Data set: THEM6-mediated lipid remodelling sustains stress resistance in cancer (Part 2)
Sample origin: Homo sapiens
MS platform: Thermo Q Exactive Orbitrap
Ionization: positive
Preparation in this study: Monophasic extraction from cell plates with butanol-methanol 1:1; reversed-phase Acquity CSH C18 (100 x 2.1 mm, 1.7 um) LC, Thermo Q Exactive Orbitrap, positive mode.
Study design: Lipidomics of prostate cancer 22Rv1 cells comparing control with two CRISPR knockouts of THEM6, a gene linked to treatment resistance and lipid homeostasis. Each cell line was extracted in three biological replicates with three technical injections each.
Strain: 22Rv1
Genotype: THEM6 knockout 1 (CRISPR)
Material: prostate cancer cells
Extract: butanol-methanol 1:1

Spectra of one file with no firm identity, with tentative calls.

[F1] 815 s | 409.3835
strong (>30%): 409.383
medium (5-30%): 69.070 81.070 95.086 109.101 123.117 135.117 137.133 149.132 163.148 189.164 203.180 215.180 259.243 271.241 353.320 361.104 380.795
Fragment formulas: 353.320 C26H41+, 203.180 C15H23+, 137.133 C10H17+, 135.117 C10H15+, 109.101 C8H13+, 95.086 C7H11+. Ion formula probably C30H49+. Confidence 0.72.
Ranked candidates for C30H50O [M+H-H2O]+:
- 0.07 12-hydroxysqualene, CC(C)=CCCC(C)=CCCC(C)=CCC(O)C=C(C)CCC=C(C)CCC=C(C)C
- 0.04 C=CC(C)(O)CCC=C(C)CCC=C(C)CCC=C(C)CCC=C(C)CCC=C(C)C
- 0.04 C=CC(C)(C=CC(C)(O)CCC=C(C)CCC=C(C)C)CCC=C(C)CCC=C(C)C
- 0.03 CC(C)=CCCC(C)=CCCC(C)=CCCC=C(C)CC(O)C=C(C)CCC=C(C)C (in silico)
- 0.82 something else

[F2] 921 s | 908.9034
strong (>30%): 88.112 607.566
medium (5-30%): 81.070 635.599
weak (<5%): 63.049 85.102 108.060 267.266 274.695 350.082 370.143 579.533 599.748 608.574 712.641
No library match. No formula scored well. Fragments with one fitting formula: 88.112 C5H14N+, 81.070 C6H9+.

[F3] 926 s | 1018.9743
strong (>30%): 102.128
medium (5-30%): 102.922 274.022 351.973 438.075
Ion formula probably C65H128NO6+. Confidence 0.81.

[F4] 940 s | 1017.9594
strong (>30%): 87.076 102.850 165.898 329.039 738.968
Ion formula probably C69H125O4+. Much of the strong signal is not assigned to this ion.

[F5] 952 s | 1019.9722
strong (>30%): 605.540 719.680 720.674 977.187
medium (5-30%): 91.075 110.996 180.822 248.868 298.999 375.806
Ion formula probably C64H127N2O6+. This ion alone may not settle the call. Confidence 0.76.
